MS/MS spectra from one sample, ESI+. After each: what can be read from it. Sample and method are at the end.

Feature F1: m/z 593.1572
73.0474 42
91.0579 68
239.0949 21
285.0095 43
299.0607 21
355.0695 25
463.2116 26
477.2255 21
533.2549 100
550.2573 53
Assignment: Reads as siloxane background ion. This scan alone may not settle the call. (p = 0.93). RT 809 s.

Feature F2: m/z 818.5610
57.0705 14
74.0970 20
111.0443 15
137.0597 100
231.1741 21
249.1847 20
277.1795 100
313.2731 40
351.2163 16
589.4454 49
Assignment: By mass alone: 111.0443 C6H7O2+, 74.0970 C4H12N+. RT 799 s.

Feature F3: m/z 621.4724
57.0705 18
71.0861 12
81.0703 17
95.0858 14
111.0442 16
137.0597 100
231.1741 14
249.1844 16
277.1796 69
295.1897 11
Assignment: Tentative composition C37H65O7+. (p = 0.64). RT 801 s.
Peak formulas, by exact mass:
57.0705 C4H9+
71.0861 C5H11+
81.0703 C6H9+
95.0858 C7H11+
111.0442 C6H7O2+
137.0597 C8H9O2+
231.1741 C16H23O+
277.1796 C17H25O3+

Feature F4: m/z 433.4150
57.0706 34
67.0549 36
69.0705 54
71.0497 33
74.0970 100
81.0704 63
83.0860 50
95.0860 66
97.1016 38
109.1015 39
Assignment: Tentative composition C28H53N2O+. (p = 0.53). RT 802 s.
Peak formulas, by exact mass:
57.0706 C4H9+
67.0549 C5H7+
69.0705 C5H9+
71.0497 C4H7O+
74.0970 C4H12N+
81.0704 C6H9+
83.0860 C6H11+
95.0860 C7H11+
97.1016 C7H13+
109.1015 C8H13+

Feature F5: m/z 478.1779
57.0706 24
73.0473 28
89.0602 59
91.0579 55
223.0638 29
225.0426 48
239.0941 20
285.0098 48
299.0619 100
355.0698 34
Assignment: By mass alone: 89.0602 C4H9O2+. Often a marker: 89.0602 (polyethylene glycol unit); isomers are possible. RT 815 s.

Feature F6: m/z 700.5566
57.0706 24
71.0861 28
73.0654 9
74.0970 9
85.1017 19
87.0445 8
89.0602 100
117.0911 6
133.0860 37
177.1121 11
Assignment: [M+NH4]+ of C36H74O11; a weak lead is CCCCCCCCCCCCCCCCOCCOCCOCCOCCOCCOCCOCCOCCOCCOCCO or something close to it. Class: Organooxygen compounds. (p = 0.51). RT 796 s.
Peak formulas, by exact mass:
57.0706 C4H9+
71.0861 C5H11+
73.0654 C4H9O+
85.1017 C6H13+
87.0445 C4H7O2+
89.0602 C4H9O2+
117.0911 C6H13O2+
133.0860 C6H13O3+
177.1121 C8H17O4+
Possible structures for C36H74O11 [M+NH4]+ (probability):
CCCCCCCCCCCCCCCCOCCOCCOCCOCCOCCOCCOCCOCCOCCOCCO (51%)
other (49%)

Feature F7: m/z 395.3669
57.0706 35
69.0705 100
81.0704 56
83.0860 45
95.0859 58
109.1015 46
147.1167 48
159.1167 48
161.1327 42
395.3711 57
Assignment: Ranked ion formulas (unconfirmed): C29H47+ (83% of fragment height). Under C29H47+: main product ions: 161.1327 C12H17+, 159.1167 C12H15+, 147.1167 C11H15+, 109.1015 C8H13+, 95.0859 C7H11+, 83.0860 C6H11+, 81.0704 C6H9+, 69.0705 C5H9+, 57.0706 C4H9+. RT 813 s.

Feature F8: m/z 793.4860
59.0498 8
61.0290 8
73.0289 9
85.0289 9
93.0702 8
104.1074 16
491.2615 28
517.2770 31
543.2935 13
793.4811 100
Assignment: By mass alone: 104.1074 C5H14NO+, 93.0702 C7H9+, 85.0289 C4H5O2+, 73.0289 C3H5O2+, 61.0290 C2H5O2+, 59.0498 C3H7O+. Often a marker: 104.1074 (choline); isomers are possible. RT 800 s.

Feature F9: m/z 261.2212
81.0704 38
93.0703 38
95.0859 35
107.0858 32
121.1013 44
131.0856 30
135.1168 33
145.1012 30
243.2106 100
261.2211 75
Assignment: A weak lead: FA 18:3, C18H30O2, [M+H-H2O]+. (p = 0.54). RT 812 s.
Peak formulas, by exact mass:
81.0704 C6H9+
93.0703 C7H9+
95.0859 C7H11+
107.0858 C8H11+
121.1013 C9H13+
131.0856 C10H11+
135.1168 C10H15+
145.1012 C11H13+
243.2106 C18H27+
261.2211 precursor

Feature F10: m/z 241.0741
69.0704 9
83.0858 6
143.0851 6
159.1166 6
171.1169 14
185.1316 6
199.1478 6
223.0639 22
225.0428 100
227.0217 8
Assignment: Tentative composition C8H17O6S+. The call may need more than this one scan. (p = 0.73). RT 795 s.
Peak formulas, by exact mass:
69.0704 C5H9+
83.0858 C6H11+
223.0639 C8H15O5S+
225.0428 C7H13O6S+

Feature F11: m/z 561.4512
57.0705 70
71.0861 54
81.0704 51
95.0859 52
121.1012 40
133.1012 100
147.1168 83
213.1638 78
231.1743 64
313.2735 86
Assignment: C35H61O5+; most likely C35H60O5 as [M+H]+. No structure assigned. Class: Glycerolipids. (p = 0.86). RT 796 s.
Peak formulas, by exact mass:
57.0705 C4H9+
71.0861 C5H11+
81.0704 C6H9+
95.0859 C7H11+
121.1012 C9H13+
133.1012 C10H13+
147.1168 C11H15+
213.1638 C16H21+
231.1743 C16H23O+

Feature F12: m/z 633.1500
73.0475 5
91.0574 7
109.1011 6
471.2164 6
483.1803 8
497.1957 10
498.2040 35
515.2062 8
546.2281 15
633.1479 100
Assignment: By mass alone: 109.1011 C8H13+. RT 806 s.

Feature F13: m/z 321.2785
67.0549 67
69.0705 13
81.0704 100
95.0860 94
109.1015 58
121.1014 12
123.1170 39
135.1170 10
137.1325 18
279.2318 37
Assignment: A weak lead: FA 20:2;O methyl ester, C21H38O3, [M+H-H2O]+. (p = 0.83). RT 812 s.
Peak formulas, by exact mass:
67.0549 C5H7+
69.0705 C5H9+
81.0704 C6H9+
95.0860 C7H11+
109.1015 C8H13+
121.1014 C9H13+
123.1170 C9H15+
135.1170 C10H15+
137.1325 C10H17+
279.2318 C18H31O2+

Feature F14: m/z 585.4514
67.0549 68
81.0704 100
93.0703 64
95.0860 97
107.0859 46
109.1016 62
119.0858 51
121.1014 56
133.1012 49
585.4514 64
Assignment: Tentative composition C37H61O5+. RT 809 s.
Peak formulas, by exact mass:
67.0549 C5H7+
81.0704 C6H9+
93.0703 C7H9+
95.0860 C7H11+
107.0859 C8H11+
109.1016 C8H13+
119.0858 C9H11+
121.1014 C9H13+
133.1012 C10H13+
585.4514 precursor

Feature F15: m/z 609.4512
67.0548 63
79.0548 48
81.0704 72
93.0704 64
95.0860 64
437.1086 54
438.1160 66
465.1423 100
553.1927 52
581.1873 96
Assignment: Tentative composition C39H61O5+. (p = 0.80). RT 800 s.
Peak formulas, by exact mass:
67.0548 C5H7+
79.0548 C6H7+
81.0704 C6H9+
93.0704 C7H9+
95.0860 C7H11+

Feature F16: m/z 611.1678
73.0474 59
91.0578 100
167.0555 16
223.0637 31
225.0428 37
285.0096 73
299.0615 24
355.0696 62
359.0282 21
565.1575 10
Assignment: Reads as siloxane background ion. (p = 0.95). RT 794 s.

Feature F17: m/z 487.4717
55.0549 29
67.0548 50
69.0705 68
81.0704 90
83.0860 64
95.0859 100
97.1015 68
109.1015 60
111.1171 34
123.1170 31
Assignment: [M+H]+ of C30H62O4; a weak lead is triacontane-1,3,27,29-tetrol, CC(O)CC(O)CCCCCCCCCCCCCCCCCCCCCCCC(O)CCO or something close to it. (p = 0.50). RT 799 s.
Peak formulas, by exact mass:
55.0549 C4H7+
67.0548 C5H7+
69.0705 C5H9+
81.0704 C6H9+
83.0860 C6H11+
95.0859 C7H11+
97.1015 C7H13+
109.1015 C8H13+
111.1171 C8H15+
123.1170 C9H15+
Possible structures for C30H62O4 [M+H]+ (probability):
triacontane-1,3,27,29-tetrol, CC(O)CC(O)CCCCCCCCCCCCCCCCCCCCCCCC(O)CCO (26%)
other (74%)

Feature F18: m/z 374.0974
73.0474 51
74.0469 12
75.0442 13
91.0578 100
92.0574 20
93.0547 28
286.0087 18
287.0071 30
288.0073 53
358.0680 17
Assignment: By mass alone: 93.0547 C3H9O3+, 75.0442 C3H7O2+. RT 795 s.

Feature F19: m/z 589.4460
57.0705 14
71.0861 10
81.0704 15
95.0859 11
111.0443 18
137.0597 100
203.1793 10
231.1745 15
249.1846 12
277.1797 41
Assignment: By mass alone: 111.0443 C6H7O2+, 95.0859 C7H11+, 81.0704 C6H9+, 71.0861 C5H11+. RT 799 s.

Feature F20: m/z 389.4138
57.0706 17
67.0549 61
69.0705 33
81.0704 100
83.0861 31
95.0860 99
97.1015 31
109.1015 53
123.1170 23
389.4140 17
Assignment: Tentative composition C28H53+. (p = 0.65). RT 809 s.
Peak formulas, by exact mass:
57.0706 C4H9+
67.0549 C5H7+
69.0705 C5H9+
81.0704 C6H9+
83.0861 C6H11+
95.0860 C7H11+
97.1015 C7H13+
109.1015 C8H13+
123.1170 C9H15+
389.4140 precursor

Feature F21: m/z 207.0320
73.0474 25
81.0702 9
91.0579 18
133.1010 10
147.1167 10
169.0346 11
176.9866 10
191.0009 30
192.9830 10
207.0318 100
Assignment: By mass alone: 81.0702 C6H9+. RT 793 s.

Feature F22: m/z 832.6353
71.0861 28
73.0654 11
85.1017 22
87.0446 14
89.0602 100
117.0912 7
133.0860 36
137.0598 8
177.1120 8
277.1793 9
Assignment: [M+NH4]+ of C42H86O14; a weak lead is CCCCCCCCCCCCCCCCOCCOCCOCCOCCOCCOCCOCCOCCOCCOCCOCCOCCOCCO or something close to it. (p = 0.56). RT 790 s.
Peak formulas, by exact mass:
71.0861 C5H11+
73.0654 C4H9O+
85.1017 C6H13+
87.0446 C4H7O2+
89.0602 C4H9O2+
117.0912 C6H13O2+
133.0860 C6H13O3+
137.0598 C8H9O2+
177.1120 C8H17O4+
Possible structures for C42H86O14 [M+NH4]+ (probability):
CCCCCCCCCCCCCCCCOCCOCCOCCOCCOCCOCCOCCOCCOCCOCCOCCOCCOCCO (56%)
other (44%)

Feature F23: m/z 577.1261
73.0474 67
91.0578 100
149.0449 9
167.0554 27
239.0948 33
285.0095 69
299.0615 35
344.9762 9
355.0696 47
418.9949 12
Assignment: Reads as siloxane background ion. (p = 0.95). RT 794 s.

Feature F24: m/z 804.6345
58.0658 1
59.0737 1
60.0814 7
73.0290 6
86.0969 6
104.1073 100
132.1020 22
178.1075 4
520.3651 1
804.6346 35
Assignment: Tentative composition C48H86NO8+. RT 816 s.
Peak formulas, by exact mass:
60.0814 C3H10N+
73.0290 C3H5O2+
86.0969 C5H12N+
104.1073 C5H14NO+
132.1020 C6H14NO2+
804.6346 precursor

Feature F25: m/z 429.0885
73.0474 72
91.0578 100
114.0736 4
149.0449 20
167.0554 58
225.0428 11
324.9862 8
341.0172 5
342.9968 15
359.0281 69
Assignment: Reads as siloxane background ion. (p = 0.95). RT 793 s.

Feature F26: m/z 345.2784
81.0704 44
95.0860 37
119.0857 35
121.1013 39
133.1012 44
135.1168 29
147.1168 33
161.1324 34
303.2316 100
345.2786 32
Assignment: A weak lead: FA 20:5 ester of isopropanol, C23H36O2, [M+H]+. (p = 0.65). RT 797 s.
Peak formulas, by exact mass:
81.0704 C6H9+
95.0860 C7H11+
119.0857 C9H11+
121.1013 C9H13+
133.1012 C10H13+
135.1168 C10H15+
147.1168 C11H15+
161.1324 C12H17+
303.2316 C20H31O2+
345.2786 precursor

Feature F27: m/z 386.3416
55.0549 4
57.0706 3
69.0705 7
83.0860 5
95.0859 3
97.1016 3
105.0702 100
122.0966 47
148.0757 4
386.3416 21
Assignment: A weak lead: FA 18:1 amide of phenethylamine, C26H43NO, [M+H]+. (p = 0.53). RT 806 s.
Peak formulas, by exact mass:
69.0705 C5H9+
83.0860 C6H11+
105.0702 C8H9+
122.0966 C8H12N+
386.3416 precursor

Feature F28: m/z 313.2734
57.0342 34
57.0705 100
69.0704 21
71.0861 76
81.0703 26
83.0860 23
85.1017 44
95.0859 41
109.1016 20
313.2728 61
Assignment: A weak lead: MG 16:0, C19H38O4, [M+H-H2O]+. (p = 0.62). RT 801 s.
Peak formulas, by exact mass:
57.0342 C3H5O+
57.0705 C4H9+
69.0704 C5H9+
71.0861 C5H11+
81.0703 C6H9+
83.0860 C6H11+
85.1017 C6H13+
95.0859 C7H11+
109.1016 C8H13+
313.2728 precursor

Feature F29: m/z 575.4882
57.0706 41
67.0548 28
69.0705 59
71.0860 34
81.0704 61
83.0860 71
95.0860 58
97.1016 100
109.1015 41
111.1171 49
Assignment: Ranked ion formulas (unconfirmed): C33H67O7+ (81% of fragment height). Top candidate: [M+H]+ of C33H66O7. Under C33H67O7+: fragment formulas: 111.1171 C8H15+, 109.1015 C8H13+, 97.1016 C7H13+, 95.0860 C7H11+, 83.0860 C6H11+, 81.0704 C6H9+, 71.0860 C5H11+, 69.0705 C5H9+, 67.0548 C5H7+, 57.0706 C4H9+. RT 804 s.

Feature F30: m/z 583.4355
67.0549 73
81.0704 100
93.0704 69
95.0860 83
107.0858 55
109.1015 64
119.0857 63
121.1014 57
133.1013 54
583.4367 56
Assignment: Tentative composition C37H59O5+. RT 796 s.
Peak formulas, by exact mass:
67.0549 C5H7+
81.0704 C6H9+
93.0704 C7H9+
95.0860 C7H11+
107.0858 C8H11+
109.1015 C8H13+
119.0857 C9H11+
121.1014 C9H13+
133.1013 C10H13+
583.4367 precursor

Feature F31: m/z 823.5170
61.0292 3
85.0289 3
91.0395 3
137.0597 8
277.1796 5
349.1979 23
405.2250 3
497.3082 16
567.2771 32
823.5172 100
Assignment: By mass alone: 91.0395 C3H7O3+, 85.0289 C4H5O2+. RT 798 s.

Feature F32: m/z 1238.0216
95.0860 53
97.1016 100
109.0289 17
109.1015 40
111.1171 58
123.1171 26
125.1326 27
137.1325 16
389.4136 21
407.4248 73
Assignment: By mass alone: 137.1325 C10H17+, 125.1326 C9H17+, 123.1171 C9H15+, 111.1171 C8H15+, 109.1015 C8H13+, 109.0289 C6H5O2+, 97.1016 C7H13+, 95.0860 C7H11+. RT 809 s.

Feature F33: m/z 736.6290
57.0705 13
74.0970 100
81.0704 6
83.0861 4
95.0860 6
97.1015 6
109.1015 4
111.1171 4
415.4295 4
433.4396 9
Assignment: By mass alone: 97.1015 C7H13+, 95.0860 C7H11+, 81.0704 C6H9+, 74.0970 C4H12N+. RT 798 s.

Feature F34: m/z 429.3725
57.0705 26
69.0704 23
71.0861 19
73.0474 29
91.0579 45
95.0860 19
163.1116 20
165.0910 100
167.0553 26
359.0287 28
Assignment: Tentative composition C29H49O2+. (p = 0.58). RT 815 s.
Peak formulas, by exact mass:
57.0705 C4H9+
69.0704 C5H9+
71.0861 C5H11+
95.0860 C7H11+
163.1116 C11H15O+
165.0910 C10H13O2+
Possible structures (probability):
Cc1c(C)c2c(c(C)c1O)C=CC(C)(CCCC(C)CCCC(C)CCCC(C)C)O2 as [M+H]+ (14%)
Cc1c(C)c2c(c(C)c1O)CCC(C)(CCCC(C)CCCC(C)CCCC(C)(C)O)O2 as [M+H-H2O]+ (9%)
other (77%)

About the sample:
Organism or sample type: Rivularia sp.
Acquired on: Q Exactive HF
Sample metadata: material: cyanobacterial biofilm crude extract
Data set: Native Metabolomics - Chymotrypsin Binding Validation Experiments
